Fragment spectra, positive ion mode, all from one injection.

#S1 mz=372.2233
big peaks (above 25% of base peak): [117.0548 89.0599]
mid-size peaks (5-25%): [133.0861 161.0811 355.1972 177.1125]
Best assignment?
Likely COC(=O)COCCOCCOCCOCCOCCOCCO (C15H30O9, [M+NH4]+). Likely class: Carboxylic acids and derivatives. Eluted at 246 s.
Assigned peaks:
89.0599 = C4H9O2+ (piece *CCOCCO)
117.0548 = C5H9O3+
161.0811 = C7H13O4+
177.1125 = C8H17O4+ (piece *CCOCCOCCOCCO)
355.1972 = C15H31O9+ (NH3 lost)
Candidates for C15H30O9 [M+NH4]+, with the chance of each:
COC(=O)COCCOCCOCCOCCOCCOCCO (0.73)
O=C(O)CCOCCOCCOCCOCCOCCOCCO (0.05)
other (0.22)

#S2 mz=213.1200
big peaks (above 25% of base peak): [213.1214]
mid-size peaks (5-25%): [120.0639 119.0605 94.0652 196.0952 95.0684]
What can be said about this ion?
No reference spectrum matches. Formula: undetermined. Eluted at 245 s.

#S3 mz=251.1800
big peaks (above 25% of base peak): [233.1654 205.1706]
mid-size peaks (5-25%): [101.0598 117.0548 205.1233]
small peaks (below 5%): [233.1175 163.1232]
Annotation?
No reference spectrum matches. Formula: undetermined. Eluted at 242 s.

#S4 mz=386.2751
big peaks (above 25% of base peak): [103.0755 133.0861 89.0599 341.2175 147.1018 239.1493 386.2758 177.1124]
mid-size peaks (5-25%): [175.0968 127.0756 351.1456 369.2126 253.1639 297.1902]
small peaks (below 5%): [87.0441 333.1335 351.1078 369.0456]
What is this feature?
Ion formula probably C17H40NO8+. Eluted at 238 s.
Assigned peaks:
87.0441 = C4H7O2+
89.0599 = C4H9O2+
103.0755 = C5H11O2+
127.0756 = C7H11O2+
147.1018 = C7H15O3+
175.0968 = C8H15O4+
177.1124 = C8H17O4+
239.1493 = C10H23O6+
297.1902 = C13H29O7+ (C4H11NO lost)
341.2175 = C15H33O8+ (C2H7N lost)
386.2758 = C17H40NO8+ (precursor)

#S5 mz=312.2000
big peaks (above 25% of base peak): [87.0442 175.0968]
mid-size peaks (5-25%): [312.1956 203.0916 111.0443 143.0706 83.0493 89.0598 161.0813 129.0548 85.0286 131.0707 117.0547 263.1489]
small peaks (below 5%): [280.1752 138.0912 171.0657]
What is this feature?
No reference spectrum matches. Formula: undetermined. Small ions: 111.0443 C6H7O2+, 89.0598 C4H9O2+, 87.0442 C4H7O2+, 85.0286 C4H5O2+, 83.0493 C5H7O+. Eluted at 240 s.

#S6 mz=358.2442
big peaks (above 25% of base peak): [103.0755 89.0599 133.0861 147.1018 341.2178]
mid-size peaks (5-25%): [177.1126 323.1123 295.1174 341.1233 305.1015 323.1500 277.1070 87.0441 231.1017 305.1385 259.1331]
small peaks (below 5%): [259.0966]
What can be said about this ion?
[M+NH4]+ of C15H32O8; a weak lead is COCCOCCOCCOCCOCCOCCOCCO or something close to it. Likely class: Organooxygen compounds. Eluted at 242 s.
Assigned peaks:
87.0441 = C4H7O2+
89.0599 = C4H9O2+
103.0755 = C5H11O2+
147.1018 = C7H15O3+
177.1126 = C8H17O4+
341.2178 = C15H33O8+ (NH3 lost)
Candidates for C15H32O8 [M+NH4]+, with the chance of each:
COCCOCCOCCOCCOCCOCCOCCO (0.40)
other (0.60)

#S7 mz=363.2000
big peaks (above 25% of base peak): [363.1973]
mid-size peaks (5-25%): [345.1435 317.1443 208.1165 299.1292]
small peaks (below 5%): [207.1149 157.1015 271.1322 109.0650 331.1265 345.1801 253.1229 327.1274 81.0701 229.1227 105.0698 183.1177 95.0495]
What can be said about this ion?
The ion is C15H32NaO8+. Another ion of the same compound would help confirm this. Eluted at 242 s.

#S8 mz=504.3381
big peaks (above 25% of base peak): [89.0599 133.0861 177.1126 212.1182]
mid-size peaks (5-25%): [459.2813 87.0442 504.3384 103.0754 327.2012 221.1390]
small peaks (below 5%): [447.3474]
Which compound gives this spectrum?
[M+NH4]+ of C22H46O11; best candidate, uncertain: CCOCCOCCOCCOCCOCCOCCOCCOCCOCCOCCO. Likely class: Organooxygen compounds. Eluted at 245 s.
Assigned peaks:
87.0442 = C4H7O2+
89.0599 = C4H9O2+
103.0754 = C5H11O2+
177.1126 = C8H17O4+
221.1390 = C10H21O5+
327.2012 = C14H31O8+
459.2813 = C20H43O11+ (C2H7N lost)
504.3384 = C22H50NO11+ (precursor)
Candidates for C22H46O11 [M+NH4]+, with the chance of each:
CCOCCOCCOCCOCCOCCOCCOCCOCCOCCOCCO (0.62)
OCCOCCOCCOCCOCCCCOCCOCCOCCOCCOCCO (0.03)
other (0.35)

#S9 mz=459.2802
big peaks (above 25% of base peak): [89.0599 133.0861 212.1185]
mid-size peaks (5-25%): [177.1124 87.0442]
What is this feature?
Likely decaethylene glycol, OCCOCCOCCOCCOCCOCCOCCOCCOCCOCCO (C20H42O11, [M+H]+). Likely class: Organooxygen compounds. Eluted at 245 s.
Assigned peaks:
87.0442 = C4H7O2+
89.0599 = C4H9O2+ (piece *CCOCCO)
177.1124 = C8H17O4+ (piece *CCOCCOCCOCCO)
Candidates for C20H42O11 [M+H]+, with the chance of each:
decaethylene glycol, OCCOCCOCCOCCOCCOCCOCCOCCOCCOCCO (0.74)
other (0.26)

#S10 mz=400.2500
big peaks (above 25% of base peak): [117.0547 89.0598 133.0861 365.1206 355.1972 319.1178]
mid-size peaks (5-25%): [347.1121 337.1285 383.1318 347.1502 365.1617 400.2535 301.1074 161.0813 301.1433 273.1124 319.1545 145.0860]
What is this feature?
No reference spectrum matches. Formula: undetermined. Small ions: 161.0813 C7H13O4+, 145.0860 C7H13O3+, 117.0547 C5H9O3+, 89.0598 C4H9O2+. Eluted at 245 s.

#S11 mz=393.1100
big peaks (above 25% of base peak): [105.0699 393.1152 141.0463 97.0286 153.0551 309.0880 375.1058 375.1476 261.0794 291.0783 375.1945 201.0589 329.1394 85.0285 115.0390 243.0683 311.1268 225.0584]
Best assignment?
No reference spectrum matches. Formula: undetermined. Small ions: 153.0551 C8H9O3+, 115.0390 C5H7O3+, 105.0699 C8H9+, 97.0286 C5H5O2+, 85.0285 C4H5O2+. Eluted at 239 s.

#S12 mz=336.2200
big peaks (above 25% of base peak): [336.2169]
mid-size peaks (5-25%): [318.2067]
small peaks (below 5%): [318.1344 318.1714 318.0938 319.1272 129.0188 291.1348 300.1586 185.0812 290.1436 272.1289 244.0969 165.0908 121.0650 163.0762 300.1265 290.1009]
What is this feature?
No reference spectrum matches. Formula: undetermined. Small ions: 129.0188 C5H5O4+, 121.0650 C8H9O+. Eluted at 238 s.

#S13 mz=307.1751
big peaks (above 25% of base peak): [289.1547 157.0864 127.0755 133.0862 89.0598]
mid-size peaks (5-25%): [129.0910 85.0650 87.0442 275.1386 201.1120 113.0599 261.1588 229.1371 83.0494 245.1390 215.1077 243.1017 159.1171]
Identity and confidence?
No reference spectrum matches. Formula: undetermined. Small ions: 157.0864 C8H13O3+, 129.0910 C7H13O2+, 127.0755 C7H11O2+, 113.0599 C6H9O2+, 89.0598 C4H9O2+, 87.0442 C4H7O2+, 85.0650 C5H9O+, 83.0494 C5H7O+. Eluted at 248 s.

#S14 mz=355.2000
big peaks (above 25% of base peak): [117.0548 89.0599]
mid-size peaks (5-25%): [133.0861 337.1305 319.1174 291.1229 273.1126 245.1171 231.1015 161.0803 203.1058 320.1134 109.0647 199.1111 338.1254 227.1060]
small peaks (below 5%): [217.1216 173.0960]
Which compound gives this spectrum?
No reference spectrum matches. Formula: undetermined. Small ions: 117.0548 C5H9O3+, 109.0647 C7H9O+, 89.0599 C4H9O2+. Eluted at 246 s.

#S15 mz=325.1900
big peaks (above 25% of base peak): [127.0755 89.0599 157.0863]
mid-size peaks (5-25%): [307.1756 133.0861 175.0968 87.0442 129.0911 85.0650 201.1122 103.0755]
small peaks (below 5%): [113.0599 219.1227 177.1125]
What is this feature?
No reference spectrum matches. Formula: undetermined. Small ions: 129.0911 C7H13O2+, 127.0755 C7H11O2+, 103.0755 C5H11O2+, 89.0599 C4H9O2+, 87.0442 C4H7O2+, 85.0650 C5H9O+. Eluted at 241 s.

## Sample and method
Source given for the study: environmental samples
Mass spectrometer: Q Exactive
Extract: solid-phase extraction (PPL)
Setting: coral reef, Moorea
Material: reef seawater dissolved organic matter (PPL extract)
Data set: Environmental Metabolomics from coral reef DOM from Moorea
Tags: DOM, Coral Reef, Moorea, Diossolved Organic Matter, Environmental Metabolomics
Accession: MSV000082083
